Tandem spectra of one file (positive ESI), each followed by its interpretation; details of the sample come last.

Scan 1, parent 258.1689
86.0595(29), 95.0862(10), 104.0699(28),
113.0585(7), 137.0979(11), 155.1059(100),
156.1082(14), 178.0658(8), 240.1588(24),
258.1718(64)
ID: Mass differences fit H2O to 240.1588. Candidate ion formulas, none certain: C13H24NO4+, score 0.76. If right, neutral C13H23NO4, [M+H]+. Under C13H24NO4+: fragment formulas: 240.1588 C13H22NO3+, 155.1059 C9H15O2+, 113.0585 C6H9O2+, 104.0699 C4H10NO2+, 95.0862 C7H11+, 86.0595 C4H8NO+. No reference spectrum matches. Observed at 198 s.

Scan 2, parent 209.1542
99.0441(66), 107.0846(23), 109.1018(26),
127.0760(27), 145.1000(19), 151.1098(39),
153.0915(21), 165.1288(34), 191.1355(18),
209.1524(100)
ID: Ion formula probably C13H21O2+. Observed at 199 s.

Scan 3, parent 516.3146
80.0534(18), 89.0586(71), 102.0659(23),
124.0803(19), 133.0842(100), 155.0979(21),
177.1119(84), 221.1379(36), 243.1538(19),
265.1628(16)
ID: Ion formula probably C26H46NO9+. A better scan would help confirm this. Observed at 199 s.
Assigned peaks: 89.0586: C4H9O2+ | 177.1119: C8H17O4+ | 221.1379: C10H21O5+ | 265.1628: C12H25O6+

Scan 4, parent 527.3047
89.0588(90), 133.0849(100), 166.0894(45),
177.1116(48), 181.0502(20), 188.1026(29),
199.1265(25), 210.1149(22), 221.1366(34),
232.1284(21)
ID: Ion formula probably C24H47O12+. A better scan would help confirm this. Observed at 199 s.

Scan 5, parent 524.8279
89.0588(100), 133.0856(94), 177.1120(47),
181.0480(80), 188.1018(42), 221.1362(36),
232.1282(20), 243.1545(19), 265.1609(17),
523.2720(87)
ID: Low-mass fragments fit 133.0856 C6H13O3+, 89.0588 C4H9O2+. Often a marker: 133.0856 (polyethylene glycol unit), 89.0588 (polyethylene glycol unit); isomers are possible. Formula: undetermined. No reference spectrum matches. Observed at 200 s.

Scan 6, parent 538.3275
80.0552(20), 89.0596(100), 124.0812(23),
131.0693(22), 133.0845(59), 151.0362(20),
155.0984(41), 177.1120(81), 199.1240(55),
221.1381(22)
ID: Low-mass fragments fit 89.0596 C4H9O2+. Often a marker: 89.0596 (polyethylene glycol unit); isomers are possible. Formula: undetermined. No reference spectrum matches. Observed at 202 s.

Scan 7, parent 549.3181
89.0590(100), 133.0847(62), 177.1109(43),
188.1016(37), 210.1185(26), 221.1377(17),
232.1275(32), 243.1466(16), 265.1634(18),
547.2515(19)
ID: Low-mass fragments fit 89.0590 C4H9O2+. Often a marker: 89.0590 (polyethylene glycol unit); isomers are possible. Formula: undetermined. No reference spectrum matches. Observed at 202 s.

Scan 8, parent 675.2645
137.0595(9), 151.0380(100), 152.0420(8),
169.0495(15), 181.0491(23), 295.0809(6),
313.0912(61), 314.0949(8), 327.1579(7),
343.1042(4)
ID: Tentatively COc1cc(CC(CO)C(CO)Cc2ccc(OC3OC(COC(=O)c4ccc(O)c(OC)c4)C(O)C(O)C3O)c(OC)c2)ccc1O or a related isomer (C34H42O14, [M+H]+). Class: Lignan glycosides. Observed at 203 s.
Assigned peaks: 137.0595: C8H9O2+ | 151.0380: C8H7O3+ | 169.0495: C8H9O4+ | 181.0491: C9H9O4+ | 295.0809: C14H15O7+ | 313.0912: C14H17O8+ | 327.1579: C20H23O4+
Candidates for C34H42O14 [M+H]+, with the chance of each: COc1cc(CC(CO)C(CO)Cc2ccc(OC3OC(COC(=O)c4ccc(O)c(OC)c4)C(O)C(O)C3O)c(OC)c2)ccc1O: 0.59 | other: 0.41

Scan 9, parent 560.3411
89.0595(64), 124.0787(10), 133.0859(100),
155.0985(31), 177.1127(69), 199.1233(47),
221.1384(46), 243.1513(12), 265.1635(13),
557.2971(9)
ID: Ion formula probably C28H50NO10+. A better scan would help confirm this. Observed at 204 s.
Assigned peaks: 89.0595: C4H9O2+ | 133.0859: C6H13O3+ | 221.1384: C10H21O5+ | 265.1635: C12H25O6+

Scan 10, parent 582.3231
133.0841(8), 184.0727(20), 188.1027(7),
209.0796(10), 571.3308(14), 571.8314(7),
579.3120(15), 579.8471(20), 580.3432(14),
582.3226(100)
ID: Formula: undetermined. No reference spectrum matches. Observed at 204 s.

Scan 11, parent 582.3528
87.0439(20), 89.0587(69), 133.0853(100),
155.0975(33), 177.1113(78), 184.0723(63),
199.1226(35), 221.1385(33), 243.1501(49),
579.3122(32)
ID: Low-mass fragments fit 133.0853 C6H13O3+, 89.0587 C4H9O2+, 87.0439 C4H7O2+. Often a marker: 133.0853 (polyethylene glycol unit), 89.0587 (polyethylene glycol unit); isomers are possible. Formula: undetermined. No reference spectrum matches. Observed at 206 s.

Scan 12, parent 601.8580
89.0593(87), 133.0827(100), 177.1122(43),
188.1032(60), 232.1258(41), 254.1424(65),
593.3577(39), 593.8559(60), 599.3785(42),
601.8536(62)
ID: Low-mass fragments fit 89.0593 C4H9O2+. Often a marker: 89.0593 (polyethylene glycol unit); isomers are possible. Formula: undetermined. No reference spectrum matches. Observed at 207 s.

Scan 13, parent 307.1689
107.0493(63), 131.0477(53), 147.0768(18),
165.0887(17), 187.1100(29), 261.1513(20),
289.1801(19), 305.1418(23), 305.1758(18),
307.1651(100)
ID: Low-mass fragments fit 107.0493 C7H7O+. Formula: undetermined. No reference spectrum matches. Observed at 207 s.

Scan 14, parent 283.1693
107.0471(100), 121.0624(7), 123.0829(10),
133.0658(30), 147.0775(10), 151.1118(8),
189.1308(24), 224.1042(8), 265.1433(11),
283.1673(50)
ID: Composition C19H23O2+; not identified further. Much of the strong signal is not assigned to this ion. Observed at 207 s.

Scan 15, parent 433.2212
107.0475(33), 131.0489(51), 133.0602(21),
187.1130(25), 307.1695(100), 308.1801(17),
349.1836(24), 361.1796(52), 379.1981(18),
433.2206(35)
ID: Ion formula probably C24H33O7+. Observed at 207 s.
Assigned peaks: 131.0489: C9H7O+ | 307.1695: C21H23O2+ | 361.1796: C24H25O3+ | 433.2206: precursor
Candidates for C24H32O7 [M+H]+, with the chance of each: CCOC(=O)OC1(C(=O)CO)CCC2C3CCC4=CC(=O)C=CC4(C)C3C(O)CC21C: 0.31 | CCC(=O)OOC(=O)CC1(O)CCC2C3CCC4=CC(=O)C=CC4(C)C3C(O)CC21C: 0.07 | COCC(=O)OCC(=O)C1(O)CCC2C3CCC4=CC(=O)C=CC4(C)C3C(O)CC21C: 0.04 | other: 0.58

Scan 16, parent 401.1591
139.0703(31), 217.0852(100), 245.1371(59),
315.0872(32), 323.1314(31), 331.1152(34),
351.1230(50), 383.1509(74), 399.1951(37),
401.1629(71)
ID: Formula: undetermined. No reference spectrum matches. Observed at 208 s.

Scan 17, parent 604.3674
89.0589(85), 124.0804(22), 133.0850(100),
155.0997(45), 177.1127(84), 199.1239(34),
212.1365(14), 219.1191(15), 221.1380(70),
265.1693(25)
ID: Ion formula probably C30H54NO11+. A better scan would help confirm this. Observed at 208 s.

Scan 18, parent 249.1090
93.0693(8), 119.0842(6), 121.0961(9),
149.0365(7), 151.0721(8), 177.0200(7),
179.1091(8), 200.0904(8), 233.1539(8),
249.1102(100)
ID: Ion formula probably C12H18NaO4+. A better scan would help confirm this. Observed at 211 s.

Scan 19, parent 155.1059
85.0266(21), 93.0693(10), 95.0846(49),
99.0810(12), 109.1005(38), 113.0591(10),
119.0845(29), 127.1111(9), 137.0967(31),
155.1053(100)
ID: Likely formula C9H14O2 ([M+H]+, ion C9H15O2+). Observed at 213 s.
Assigned peaks: 93.0693: C7H9+ | 95.0846: C7H11+ | 99.0810: C6H11O+ | 109.1005: C8H13+ | 113.0591: C6H9O2+ | 119.0845: C9H11+ | 127.1111: C8H15O+ | 155.1053: precursor
Candidates for C9H14O2 [M+H]+, with the chance of each: 5-pent-1-enyloxolan-2-one, CCCC=CC1CCC(=O)O1: 0.14 | 5-(3-methylbut-1-enyl)oxolan-2-one, CC(C)C=CC1CCC(=O)O1: 0.04 | other: 0.82

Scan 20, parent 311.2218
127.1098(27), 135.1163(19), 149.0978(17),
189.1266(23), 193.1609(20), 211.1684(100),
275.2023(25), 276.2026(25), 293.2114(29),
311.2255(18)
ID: Composition C18H31O4+; not identified further. A better scan would help confirm this. Observed at 214 s.

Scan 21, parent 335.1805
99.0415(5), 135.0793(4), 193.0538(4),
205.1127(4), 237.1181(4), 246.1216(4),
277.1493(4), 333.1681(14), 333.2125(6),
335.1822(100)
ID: Formula: undetermined. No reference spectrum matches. Observed at 218 s.

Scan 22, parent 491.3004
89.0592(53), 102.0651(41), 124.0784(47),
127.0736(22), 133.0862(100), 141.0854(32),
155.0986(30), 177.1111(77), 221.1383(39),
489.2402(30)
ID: Ion formula probably C28H43O7+. Observed at 219 s.

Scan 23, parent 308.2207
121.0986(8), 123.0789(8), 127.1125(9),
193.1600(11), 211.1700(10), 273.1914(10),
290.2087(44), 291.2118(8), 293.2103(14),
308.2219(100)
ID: Composition C18H30NO3+; not identified further. A better scan would help confirm this. Observed at 219 s.

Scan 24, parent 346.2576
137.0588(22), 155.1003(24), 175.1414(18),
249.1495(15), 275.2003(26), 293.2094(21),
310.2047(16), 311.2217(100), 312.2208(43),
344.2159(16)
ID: Ion formula probably C18H36NO5+. A better scan would help confirm this. Much of the strong signal is not assigned to this ion. Observed at 220 s.

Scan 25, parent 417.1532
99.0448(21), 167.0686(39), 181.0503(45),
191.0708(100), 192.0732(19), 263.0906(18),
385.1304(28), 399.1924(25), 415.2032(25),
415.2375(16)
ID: Ion formula probably C22H25O8+. A better scan would help confirm this. Observed at 220 s.

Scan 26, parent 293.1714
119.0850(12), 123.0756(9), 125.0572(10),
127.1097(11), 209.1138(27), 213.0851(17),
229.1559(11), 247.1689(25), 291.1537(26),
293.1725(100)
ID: Ion formula probably C15H26NaO4+. A better scan would help confirm this. Observed at 220 s.

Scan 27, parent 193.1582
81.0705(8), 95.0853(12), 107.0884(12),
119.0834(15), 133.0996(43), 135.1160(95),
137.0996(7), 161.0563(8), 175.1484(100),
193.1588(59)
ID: Likely formula C13H20O ([M+H]+, ion C13H21O+). A better scan would help confirm this. Observed at 222 s.
Assigned peaks: 81.0705: C6H9+ | 95.0853: C7H11+ | 135.1160: C10H15+ | 175.1484: C13H19+ | 193.1588: precursor
Candidates for C13H20O [M+H]+, with the chance of each: Ionone, CC(=O)C=CC1C(C)=CCCC1(C)C: 0.08 | 1-(3-methyl-6-prop-1-en-2-ylcyclohex-2-en-1-yl)propan-2-one, C=C(C)C1CCC(C)=CC1CC(C)=O: 0.04 | pseudoionone, CC(=O)C=CC=C(C)CCC=C(C)C: 0.03 | other: 0.85

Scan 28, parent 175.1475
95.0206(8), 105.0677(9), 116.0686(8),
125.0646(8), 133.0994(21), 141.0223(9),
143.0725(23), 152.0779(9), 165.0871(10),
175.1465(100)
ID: Ion formula probably C13H19+. A better scan would help confirm this. Observed at 222 s.

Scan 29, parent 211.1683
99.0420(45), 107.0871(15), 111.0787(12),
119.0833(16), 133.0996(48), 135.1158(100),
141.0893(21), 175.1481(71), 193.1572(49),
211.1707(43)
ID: Likely formula C13H22O2 ([M+H]+, ion C13H23O2+). A better scan would help confirm this. Observed at 223 s.
Assigned peaks: 135.1158: C10H15+ | 175.1481: C13H19+ | 193.1572: C13H21O+ | 211.1707: precursor

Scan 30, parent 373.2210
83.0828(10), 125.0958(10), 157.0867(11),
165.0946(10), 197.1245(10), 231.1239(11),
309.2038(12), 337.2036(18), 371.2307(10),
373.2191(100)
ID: Ion formula probably C19H33O7+. A better scan would help confirm this. Observed at 226 s.

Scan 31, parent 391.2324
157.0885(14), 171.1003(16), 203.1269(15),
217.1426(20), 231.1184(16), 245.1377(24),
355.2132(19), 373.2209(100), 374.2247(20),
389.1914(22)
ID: Ion formula probably C19H35O8+. A better scan would help confirm this. Observed at 226 s.
Assigned peaks: 171.1003: C9H15O3+ | 203.1269: C10H19O4+ | 217.1426: C11H21O4+ | 245.1377: C12H21O5+ | 373.2209: C19H33O7+
Candidates for C19H34O8 [M+H]+, with the chance of each: CCC(CC(C)C(=O)OCC(O)COC(=O)CCCCCCO)C(=O)OC: 0.13 | other: 0.87

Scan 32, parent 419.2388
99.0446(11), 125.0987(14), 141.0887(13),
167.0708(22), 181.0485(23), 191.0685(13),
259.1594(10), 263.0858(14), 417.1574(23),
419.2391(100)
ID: Formula: undetermined. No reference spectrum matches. Observed at 226 s.

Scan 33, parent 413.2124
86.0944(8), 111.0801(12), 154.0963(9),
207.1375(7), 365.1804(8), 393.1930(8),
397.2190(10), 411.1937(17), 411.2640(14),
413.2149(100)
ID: Low-mass fragments fit 154.0963 C7H12N3O+, 111.0801 C7H11O+. Formula: undetermined. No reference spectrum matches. Observed at 227 s.

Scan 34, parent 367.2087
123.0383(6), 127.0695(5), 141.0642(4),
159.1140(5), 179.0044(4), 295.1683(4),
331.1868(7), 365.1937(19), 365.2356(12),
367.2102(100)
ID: Mass differences fit 2 H2O to 331.1868. Formula: undetermined. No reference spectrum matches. Observed at 227 s.
